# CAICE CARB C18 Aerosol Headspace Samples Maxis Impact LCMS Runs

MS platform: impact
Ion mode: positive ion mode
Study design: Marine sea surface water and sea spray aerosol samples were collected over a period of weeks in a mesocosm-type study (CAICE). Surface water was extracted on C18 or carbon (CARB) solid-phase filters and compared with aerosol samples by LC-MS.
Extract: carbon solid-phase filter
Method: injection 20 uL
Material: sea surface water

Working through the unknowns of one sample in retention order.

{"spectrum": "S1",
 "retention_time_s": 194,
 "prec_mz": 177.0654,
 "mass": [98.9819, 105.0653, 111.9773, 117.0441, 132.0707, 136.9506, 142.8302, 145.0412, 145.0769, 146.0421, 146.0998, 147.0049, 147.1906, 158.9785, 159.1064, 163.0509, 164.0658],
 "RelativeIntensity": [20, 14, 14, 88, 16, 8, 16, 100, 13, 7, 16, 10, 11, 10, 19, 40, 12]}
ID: Tentative composition C9H9N2O2+. (p = 0.68).
Peaks:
  m/z 163.0509 C8H7N2O2+
  m/z 145.0412 C8H5N2O+
  m/z 117.0441 C7H5N2+

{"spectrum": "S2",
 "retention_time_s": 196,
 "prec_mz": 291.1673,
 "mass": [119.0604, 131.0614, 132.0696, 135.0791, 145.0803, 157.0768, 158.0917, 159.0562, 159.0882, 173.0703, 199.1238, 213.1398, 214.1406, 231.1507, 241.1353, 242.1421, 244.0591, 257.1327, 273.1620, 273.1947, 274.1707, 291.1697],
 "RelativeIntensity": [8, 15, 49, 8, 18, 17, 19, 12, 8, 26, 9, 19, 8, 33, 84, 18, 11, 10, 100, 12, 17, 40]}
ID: Tentative composition C16H23N2O3+. (p = 0.66).
Peaks:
  m/z 273.1620 C16H21N2O2+
  m/z 241.1353 C15H17N2O+
  m/z 231.1507 C14H19N2O+
  m/z 213.1398 C14H17N2+
  m/z 199.1238 C13H15N2+
  m/z 173.0703 C10H9N2O+
  m/z 159.0562 C9H7N2O+
  m/z 157.0768 C10H9N2+
  m/z 135.0791 C9H11O+
  m/z 131.0614 C8H7N2+
  m/z 119.0604 C7H7N2+

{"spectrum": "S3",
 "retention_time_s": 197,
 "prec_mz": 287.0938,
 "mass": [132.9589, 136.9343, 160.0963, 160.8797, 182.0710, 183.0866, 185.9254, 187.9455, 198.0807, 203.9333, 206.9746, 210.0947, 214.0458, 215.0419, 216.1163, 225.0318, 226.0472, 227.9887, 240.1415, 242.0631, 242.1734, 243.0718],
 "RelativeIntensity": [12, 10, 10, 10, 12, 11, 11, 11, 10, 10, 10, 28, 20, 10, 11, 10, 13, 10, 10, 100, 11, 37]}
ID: Candidate ion formulas, none certain: C14H15N4OS+ (50% of fragment height).

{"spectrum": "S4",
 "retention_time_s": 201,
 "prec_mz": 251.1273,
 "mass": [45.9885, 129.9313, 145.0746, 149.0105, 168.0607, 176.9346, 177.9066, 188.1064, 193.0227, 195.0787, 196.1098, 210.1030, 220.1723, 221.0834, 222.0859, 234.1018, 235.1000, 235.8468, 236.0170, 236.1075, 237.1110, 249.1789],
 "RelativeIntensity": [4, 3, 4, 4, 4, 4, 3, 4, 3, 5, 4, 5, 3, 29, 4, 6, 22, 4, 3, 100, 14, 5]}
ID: Ion C15H15N4+, likely [M+H]+ of C15H14N4; structure open. A better scan would help confirm this. (p = 0.83).
Peaks:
  m/z 235.1000 C14H11N4+
  m/z 234.1018 C15H12N3+
  m/z 221.0834 C13H9N4+
  m/z 210.1030 C13H12N3+

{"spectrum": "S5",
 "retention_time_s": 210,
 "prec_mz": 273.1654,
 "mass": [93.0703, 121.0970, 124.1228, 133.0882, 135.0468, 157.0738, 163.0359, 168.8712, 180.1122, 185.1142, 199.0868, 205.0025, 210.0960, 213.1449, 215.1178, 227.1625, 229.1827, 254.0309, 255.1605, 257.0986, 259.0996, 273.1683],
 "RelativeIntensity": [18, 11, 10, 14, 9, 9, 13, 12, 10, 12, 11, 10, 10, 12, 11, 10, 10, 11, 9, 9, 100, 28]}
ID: Neutral losses: CH2O2 to 227.1625, C2H4O2 to 213.1449.

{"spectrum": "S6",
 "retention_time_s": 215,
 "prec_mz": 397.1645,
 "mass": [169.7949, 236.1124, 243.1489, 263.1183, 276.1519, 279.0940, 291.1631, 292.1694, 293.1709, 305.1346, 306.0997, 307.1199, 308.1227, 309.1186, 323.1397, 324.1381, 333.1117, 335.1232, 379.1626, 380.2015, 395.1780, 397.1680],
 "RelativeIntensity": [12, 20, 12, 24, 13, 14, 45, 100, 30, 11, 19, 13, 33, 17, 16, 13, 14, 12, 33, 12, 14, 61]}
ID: Neutral losses: C3H9NO2 to 306.0997.

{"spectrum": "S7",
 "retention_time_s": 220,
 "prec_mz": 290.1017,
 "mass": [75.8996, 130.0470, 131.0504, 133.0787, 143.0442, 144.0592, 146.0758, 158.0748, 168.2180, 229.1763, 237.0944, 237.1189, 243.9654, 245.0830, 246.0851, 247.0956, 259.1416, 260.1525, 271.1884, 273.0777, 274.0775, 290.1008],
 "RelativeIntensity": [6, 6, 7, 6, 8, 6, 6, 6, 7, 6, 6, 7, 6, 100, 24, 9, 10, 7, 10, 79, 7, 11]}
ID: Neutral losses: NH3 to 273.0777, CH3NO to 245.0830.

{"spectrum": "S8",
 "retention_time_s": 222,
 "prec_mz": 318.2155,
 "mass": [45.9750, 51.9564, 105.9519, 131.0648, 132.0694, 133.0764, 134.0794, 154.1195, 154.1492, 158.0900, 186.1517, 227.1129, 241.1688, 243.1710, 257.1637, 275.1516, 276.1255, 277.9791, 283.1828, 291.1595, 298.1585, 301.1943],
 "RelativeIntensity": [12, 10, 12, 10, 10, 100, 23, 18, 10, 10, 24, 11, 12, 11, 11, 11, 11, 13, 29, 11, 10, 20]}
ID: Candidate ion formulas, none certain: C16H33NO3P+ (45% of fragment height).

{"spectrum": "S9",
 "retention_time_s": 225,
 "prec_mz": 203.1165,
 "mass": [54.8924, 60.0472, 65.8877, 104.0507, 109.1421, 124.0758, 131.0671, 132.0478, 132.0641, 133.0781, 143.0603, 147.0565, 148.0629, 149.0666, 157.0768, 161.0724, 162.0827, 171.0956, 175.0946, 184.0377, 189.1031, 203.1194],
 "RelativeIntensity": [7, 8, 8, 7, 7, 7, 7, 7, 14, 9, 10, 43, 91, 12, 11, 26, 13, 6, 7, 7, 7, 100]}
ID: Tentative composition C12H15N2O+. (p = 0.81).
Peaks:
  m/z 203.1194 precursor
  m/z 189.1031 C11H13N2O+
  m/z 161.0724 C9H9N2O+
  m/z 157.0768 C10H9N2+
  m/z 147.0565 C8H7N2O+
  m/z 143.0603 C9H7N2+
  m/z 124.0758 C7H10NO+
  m/z 104.0507 C7H6N+

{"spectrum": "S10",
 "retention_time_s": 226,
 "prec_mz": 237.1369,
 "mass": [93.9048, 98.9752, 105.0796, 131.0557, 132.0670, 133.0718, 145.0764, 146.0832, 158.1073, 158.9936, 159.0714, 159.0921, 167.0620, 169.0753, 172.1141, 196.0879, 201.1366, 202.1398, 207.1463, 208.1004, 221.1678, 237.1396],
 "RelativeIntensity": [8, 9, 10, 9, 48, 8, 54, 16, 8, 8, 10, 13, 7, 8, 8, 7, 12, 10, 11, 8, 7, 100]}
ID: Ion C16H17N2+, likely [M+H]+ of C16H16N2; structure open. (p = 0.76).
Peaks:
  m/z 237.1396 precursor
  m/z 172.1141 C12H14N+
  m/z 169.0753 C11H9N2+
  m/z 167.0620 C11H7N2+
  m/z 159.0921 C10H11N2+
  m/z 145.0764 C9H9N2+

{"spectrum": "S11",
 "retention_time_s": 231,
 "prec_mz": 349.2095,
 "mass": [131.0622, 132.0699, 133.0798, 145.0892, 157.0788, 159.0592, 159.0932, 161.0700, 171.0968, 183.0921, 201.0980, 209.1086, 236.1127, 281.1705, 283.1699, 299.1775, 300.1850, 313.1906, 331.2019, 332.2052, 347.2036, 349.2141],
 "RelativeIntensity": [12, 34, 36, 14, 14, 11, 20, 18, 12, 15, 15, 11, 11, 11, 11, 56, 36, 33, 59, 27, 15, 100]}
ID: Tentative composition C19H29N2O4+. A better scan would help confirm this. (p = 0.72).
Peaks:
  m/z 349.2141 precursor
  m/z 331.2019 C19H27N2O3+
  m/z 313.1906 C19H25N2O2+
  m/z 299.1775 C18H23N2O2+
  m/z 183.0921 C12H11N2+
  m/z 161.0700 C9H9N2O+
  m/z 159.0932 C10H11N2+
  m/z 131.0622 C8H7N2+

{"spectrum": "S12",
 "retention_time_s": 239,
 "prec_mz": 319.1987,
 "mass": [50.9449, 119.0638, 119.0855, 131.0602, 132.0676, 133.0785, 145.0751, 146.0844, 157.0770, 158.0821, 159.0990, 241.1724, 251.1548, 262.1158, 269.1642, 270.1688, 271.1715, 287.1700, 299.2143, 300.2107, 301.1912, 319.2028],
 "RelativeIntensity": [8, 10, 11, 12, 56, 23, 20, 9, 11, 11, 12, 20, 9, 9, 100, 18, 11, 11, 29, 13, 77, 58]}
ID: Tentative composition C18H27N2O3+. A better scan would help confirm this. (p = 0.69).
Peaks:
  m/z 319.2028 precursor
  m/z 301.1912 C18H25N2O2+
  m/z 269.1642 C17H21N2O+
  m/z 251.1548 C17H19N2+
  m/z 241.1724 C16H21N2+
  m/z 158.0821 C7H12NO3+
  m/z 157.0770 C10H9N2+
  m/z 145.0751 C9H9N2+
  m/z 131.0602 C8H7N2+
  m/z 119.0855 C9H11+

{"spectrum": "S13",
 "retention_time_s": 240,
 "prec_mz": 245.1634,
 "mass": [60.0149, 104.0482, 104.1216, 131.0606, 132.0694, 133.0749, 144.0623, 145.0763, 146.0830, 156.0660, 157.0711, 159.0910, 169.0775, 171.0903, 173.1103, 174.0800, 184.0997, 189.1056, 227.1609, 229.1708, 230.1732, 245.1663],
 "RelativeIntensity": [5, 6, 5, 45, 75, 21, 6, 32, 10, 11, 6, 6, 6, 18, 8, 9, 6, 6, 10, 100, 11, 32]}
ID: Candidate ion formulas, none certain: C15H21N2O+ (68% of fragment height). If right, neutral C15H20N2O, [M+H]+. Assuming C15H21N2O+: fragment formulas: 171.0903 C11H11N2+, 159.0910 C10H11N2+, 145.0763 C9H9N2+, 131.0606 C8H7N2+, 104.0482 C7H6N+.

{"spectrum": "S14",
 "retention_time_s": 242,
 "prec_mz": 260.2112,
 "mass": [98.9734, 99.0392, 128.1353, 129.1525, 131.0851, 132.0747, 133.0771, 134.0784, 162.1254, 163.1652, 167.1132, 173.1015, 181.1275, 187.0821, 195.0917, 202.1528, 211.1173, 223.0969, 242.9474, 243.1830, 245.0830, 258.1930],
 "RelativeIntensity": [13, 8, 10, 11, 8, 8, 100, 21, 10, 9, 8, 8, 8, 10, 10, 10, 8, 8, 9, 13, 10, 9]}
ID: Candidate ion formulas, none certain: C16H26N3+ (24% of fragment height).

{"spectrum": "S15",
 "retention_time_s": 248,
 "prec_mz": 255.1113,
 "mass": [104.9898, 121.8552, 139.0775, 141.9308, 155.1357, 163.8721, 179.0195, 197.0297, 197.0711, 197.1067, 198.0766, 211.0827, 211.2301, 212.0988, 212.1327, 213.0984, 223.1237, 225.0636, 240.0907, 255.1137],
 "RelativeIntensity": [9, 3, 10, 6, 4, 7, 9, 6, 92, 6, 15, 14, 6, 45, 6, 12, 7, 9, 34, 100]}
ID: Ion C15H15N2O2+, likely [M+H]+ of C15H14N2O2; structure open. (p = 0.75).
Possible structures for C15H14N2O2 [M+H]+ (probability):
  0.17 Dehydrocrenatidine, C=Cc1ncc(OC)c2c1[nH]c1c(OC)cccc12
  0.04 4,7-dimethoxy-1-vinyl-9H-beta-carboline, C=Cc1ncc(OC)c2c1[nH]c1cc(OC)ccc12
  0.79 not listed
Peaks:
  m/z 255.1137 precursor
  m/z 225.0636 C13H9N2O2+
  m/z 197.1067 C13H13N2+
  m/z 197.0711 C12H9N2O+

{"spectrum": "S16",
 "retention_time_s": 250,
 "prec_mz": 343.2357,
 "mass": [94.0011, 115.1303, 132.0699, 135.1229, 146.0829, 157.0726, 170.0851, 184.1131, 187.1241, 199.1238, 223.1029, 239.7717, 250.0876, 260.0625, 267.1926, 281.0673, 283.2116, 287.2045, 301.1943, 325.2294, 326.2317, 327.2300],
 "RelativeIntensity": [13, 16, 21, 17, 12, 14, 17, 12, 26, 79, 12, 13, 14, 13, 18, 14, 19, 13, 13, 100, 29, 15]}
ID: Tentative composition C21H31N2O2+. Much of the strong signal is not assigned to this ion.

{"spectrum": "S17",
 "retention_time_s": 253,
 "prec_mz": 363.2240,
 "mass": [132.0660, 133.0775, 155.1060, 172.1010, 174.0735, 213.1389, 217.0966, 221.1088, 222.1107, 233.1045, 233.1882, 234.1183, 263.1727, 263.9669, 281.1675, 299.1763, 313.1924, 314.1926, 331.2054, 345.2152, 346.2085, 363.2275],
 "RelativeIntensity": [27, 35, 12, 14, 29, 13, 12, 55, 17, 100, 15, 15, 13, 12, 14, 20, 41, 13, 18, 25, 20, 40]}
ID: Neutral losses: H2O to 345.2152.

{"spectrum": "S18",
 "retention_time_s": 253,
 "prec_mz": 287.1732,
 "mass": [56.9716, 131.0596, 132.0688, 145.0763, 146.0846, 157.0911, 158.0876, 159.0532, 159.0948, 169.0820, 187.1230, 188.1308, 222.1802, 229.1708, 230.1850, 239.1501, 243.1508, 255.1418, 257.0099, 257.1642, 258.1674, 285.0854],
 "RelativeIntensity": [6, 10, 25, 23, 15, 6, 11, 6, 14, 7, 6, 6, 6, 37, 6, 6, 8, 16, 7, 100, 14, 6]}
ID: Neutral losses: CH2O to 257.1642. Candidate ion formulas, none certain: C17H23N2O2+ (52% of fragment height). If right, neutral C17H22N2O2, [M+H]+. Assuming C17H23N2O2+: fragments: 257.1642 C16H21N2O+, 243.1508 C15H19N2O+, 229.1708 C15H21N2+, 187.1230 C12H15N2+, 145.0763 C9H9N2+, 131.0596 C8H7N2+.

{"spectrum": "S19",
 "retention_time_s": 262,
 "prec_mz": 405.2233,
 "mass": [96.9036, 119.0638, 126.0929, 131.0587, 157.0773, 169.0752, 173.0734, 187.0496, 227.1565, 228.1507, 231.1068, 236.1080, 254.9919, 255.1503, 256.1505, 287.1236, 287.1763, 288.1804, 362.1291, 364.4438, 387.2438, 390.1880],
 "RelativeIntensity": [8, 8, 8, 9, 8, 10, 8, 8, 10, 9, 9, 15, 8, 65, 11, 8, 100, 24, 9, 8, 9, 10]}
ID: Fragments with one fitting formula: 126.0929 C7H12NO+.

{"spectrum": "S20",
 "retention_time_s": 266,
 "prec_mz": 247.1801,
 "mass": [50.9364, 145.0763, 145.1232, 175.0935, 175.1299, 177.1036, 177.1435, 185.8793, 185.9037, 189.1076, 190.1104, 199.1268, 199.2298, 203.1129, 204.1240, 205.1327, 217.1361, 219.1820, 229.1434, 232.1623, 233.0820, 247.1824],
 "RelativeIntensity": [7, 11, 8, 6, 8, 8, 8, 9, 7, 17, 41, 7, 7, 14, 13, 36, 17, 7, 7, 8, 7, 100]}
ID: Tentative composition C15H23N2O+. Another ion of the same compound would help confirm this.

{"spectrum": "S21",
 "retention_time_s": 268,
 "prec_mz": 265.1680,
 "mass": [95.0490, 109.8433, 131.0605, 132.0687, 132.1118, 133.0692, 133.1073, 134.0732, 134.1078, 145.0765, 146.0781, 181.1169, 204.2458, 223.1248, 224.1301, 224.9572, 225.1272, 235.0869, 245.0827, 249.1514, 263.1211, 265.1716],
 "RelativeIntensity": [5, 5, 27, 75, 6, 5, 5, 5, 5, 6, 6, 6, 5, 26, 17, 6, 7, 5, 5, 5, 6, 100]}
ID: Ion C18H21N2+, likely [M+H]+ of C18H20N2; structure open. (p = 0.82).
Possible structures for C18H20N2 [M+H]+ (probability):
  0.13 2-[2-(3-propan-2-ylphenyl)ethyl]-1H-benzimidazole, CC(C)c1cccc(CCc2nc3ccccc3[nH]2)c1
  0.03 2-(5-phenylpentyl)-1H-benzimidazole, c1ccc(CCCCCc2nc3ccccc3[nH]2)cc1
  0.84 not listed
Peaks:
  m/z 265.1716 precursor
  m/z 223.1248 C15H15N2+
  m/z 145.0765 C9H9N2+
  m/z 131.0605 C8H7N2+

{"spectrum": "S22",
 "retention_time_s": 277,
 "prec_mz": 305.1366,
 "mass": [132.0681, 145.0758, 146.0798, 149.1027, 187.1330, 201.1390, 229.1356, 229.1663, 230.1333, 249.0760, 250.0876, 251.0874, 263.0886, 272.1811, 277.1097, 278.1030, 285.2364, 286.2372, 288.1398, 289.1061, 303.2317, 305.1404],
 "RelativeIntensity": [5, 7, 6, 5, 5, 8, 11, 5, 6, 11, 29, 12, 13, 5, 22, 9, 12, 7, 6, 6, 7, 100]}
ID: Neutral losses: C3H6 to 263.0886, C4H8 to 249.0760. Fragments with one fitting formula: 146.0798 C6H12NO3+.
